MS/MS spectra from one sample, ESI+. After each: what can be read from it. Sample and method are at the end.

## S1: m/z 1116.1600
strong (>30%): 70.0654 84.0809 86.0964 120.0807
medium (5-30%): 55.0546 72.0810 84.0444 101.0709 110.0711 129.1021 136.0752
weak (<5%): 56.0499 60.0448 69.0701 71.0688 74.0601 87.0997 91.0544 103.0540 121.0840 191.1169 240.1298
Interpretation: Low-mass fragments fit 129.1021 C6H13N2O+, 120.0807 C8H10N+, 110.0711 C5H8N3+, 101.0709 C4H9N2O+, 86.0964 C5H12N+, 84.0809 C5H10N+, 84.0444 C4H6NO+, 72.0810 C4H10N+, 70.0654 C4H8N+, 55.0546 C4H7+. Often a marker: 120.0807 (phenylalanine immonium), 110.0711 (histidine immonium), 86.0964 (leucine or isoleucine immonium); isomers are possible. It comes off at 4.6 min.

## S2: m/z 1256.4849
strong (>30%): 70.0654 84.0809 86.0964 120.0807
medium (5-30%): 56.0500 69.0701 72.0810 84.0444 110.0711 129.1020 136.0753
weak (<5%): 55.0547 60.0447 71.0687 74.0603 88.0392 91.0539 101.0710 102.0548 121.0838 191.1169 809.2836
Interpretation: Low-mass fragments fit 129.1020 C6H13N2O+, 120.0807 C8H10N+, 110.0711 C5H8N3+, 86.0964 C5H12N+, 84.0809 C5H10N+, 84.0444 C4H6NO+, 72.0810 C4H10N+, 70.0654 C4H8N+, 69.0701 C5H9+, 56.0500 C3H6N+. Often a marker: 120.0807 (phenylalanine immonium), 110.0711 (histidine immonium), 86.0964 (leucine or isoleucine immonium); isomers are possible. It comes off at 4.6 min.

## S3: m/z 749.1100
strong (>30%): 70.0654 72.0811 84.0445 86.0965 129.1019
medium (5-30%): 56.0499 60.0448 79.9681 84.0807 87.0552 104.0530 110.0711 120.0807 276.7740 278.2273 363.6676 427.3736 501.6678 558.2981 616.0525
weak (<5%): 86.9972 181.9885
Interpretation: Low-mass fragments fit 120.0807 C8H10N+, 110.0711 C5H8N3+, 87.0552 C3H7N2O+, 86.0965 C5H12N+, 84.0807 C5H10N+, 84.0445 C4H6NO+, 72.0811 C4H10N+, 70.0654 C4H8N+, 60.0448 C2H6NO+, 56.0499 C3H6N+. Often a marker: 120.0807 (phenylalanine immonium), 110.0711 (histidine immonium), 86.0965 (leucine or isoleucine immonium); isomers are possible. It comes off at 5.2 min.

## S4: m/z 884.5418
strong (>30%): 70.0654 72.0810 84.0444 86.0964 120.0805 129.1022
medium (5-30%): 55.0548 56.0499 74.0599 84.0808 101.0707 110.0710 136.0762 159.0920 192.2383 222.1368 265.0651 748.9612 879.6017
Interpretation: Low-mass fragments fit 159.0920 C10H11N2+, 136.0762 C8H10NO+, 129.1022 C6H13N2O+, 120.0805 C8H10N+, 110.0710 C5H8N3+, 101.0707 C4H9N2O+, 86.0964 C5H12N+, 84.0808 C5H10N+, 84.0444 C4H6NO+, 74.0599 C3H8NO+, 72.0810 C4H10N+, 70.0654 C4H8N+, 56.0499 C3H6N+, 55.0548 C4H7+. Often a marker: 120.0805 (phenylalanine immonium), 110.0710 (histidine immonium), 86.0964 (leucine or isoleucine immonium); isomers are possible. It comes off at 5.2 min.

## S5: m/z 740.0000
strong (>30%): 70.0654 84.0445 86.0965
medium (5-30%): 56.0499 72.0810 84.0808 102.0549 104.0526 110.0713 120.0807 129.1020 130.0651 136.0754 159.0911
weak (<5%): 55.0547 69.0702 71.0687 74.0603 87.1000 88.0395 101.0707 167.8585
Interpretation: Low-mass fragments fit 159.0911 C10H11N2+, 130.0651 C9H8N+, 129.1020 C6H13N2O+, 120.0807 C8H10N+, 110.0713 C5H8N3+, 102.0549 C4H8NO2+, 86.0965 C5H12N+, 84.0808 C5H10N+, 84.0445 C4H6NO+, 72.0810 C4H10N+, 70.0654 C4H8N+, 56.0499 C3H6N+. Often a marker: 159.0911 (tryptophan immonium), 120.0807 (phenylalanine immonium), 110.0713 (histidine immonium); isomers are possible. It comes off at 5.2 min.

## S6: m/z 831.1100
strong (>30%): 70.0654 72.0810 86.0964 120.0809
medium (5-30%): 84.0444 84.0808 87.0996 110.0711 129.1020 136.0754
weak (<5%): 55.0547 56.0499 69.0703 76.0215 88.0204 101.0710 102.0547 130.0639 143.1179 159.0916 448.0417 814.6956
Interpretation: Low-mass fragments fit 136.0754 C8H10NO+, 129.1020 C6H13N2O+, 120.0809 C8H10N+, 110.0711 C5H8N3+, 86.0964 C5H12N+, 84.0808 C5H10N+, 84.0444 C4H6NO+, 72.0810 C4H10N+, 70.0654 C4H8N+. Often a marker: 136.0754 (tyrosine immonium), 120.0809 (phenylalanine immonium), 110.0711 (histidine immonium); isomers are possible. It comes off at 5.3 min.

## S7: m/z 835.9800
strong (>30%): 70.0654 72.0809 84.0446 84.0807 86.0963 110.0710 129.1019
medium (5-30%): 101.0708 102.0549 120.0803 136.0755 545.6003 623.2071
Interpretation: Low-mass fragments fit 136.0755 C8H10NO+, 120.0803 C8H10N+, 110.0710 C5H8N3+, 102.0549 C4H8NO2+, 101.0708 C4H9N2O+, 86.0963 C5H12N+, 84.0807 C5H10N+, 84.0446 C4H6NO+, 72.0809 C4H10N+, 70.0654 C4H8N+. Often a marker: 120.0803 (phenylalanine immonium), 110.0710 (histidine immonium), 86.0963 (leucine or isoleucine immonium); isomers are possible. It comes off at 5.4 min.

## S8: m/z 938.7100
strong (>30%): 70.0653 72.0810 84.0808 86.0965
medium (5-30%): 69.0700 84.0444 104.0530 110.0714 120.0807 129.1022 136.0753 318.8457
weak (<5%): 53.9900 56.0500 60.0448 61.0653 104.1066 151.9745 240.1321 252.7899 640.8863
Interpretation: Low-mass fragments fit 129.1022 C6H13N2O+, 120.0807 C8H10N+, 110.0714 C5H8N3+, 86.0965 C5H12N+, 84.0808 C5H10N+, 84.0444 C4H6NO+, 72.0810 C4H10N+, 70.0653 C4H8N+, 69.0700 C5H9+. Often a marker: 120.0807 (phenylalanine immonium), 86.0965 (leucine or isoleucine immonium), 84.0808 (lysine or pipecolate immonium); isomers are possible. It comes off at 5.6 min.

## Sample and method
Species: Mus musculus
MS platform: Q Exactive
Study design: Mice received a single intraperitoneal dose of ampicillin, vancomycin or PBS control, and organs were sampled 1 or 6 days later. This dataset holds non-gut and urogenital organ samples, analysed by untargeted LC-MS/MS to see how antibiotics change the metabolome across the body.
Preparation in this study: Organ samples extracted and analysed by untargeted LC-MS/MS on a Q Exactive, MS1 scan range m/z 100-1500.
Sample metadata: sex: female; material: lung
Project: ABX 3D Mouse Plates 22-28
Repository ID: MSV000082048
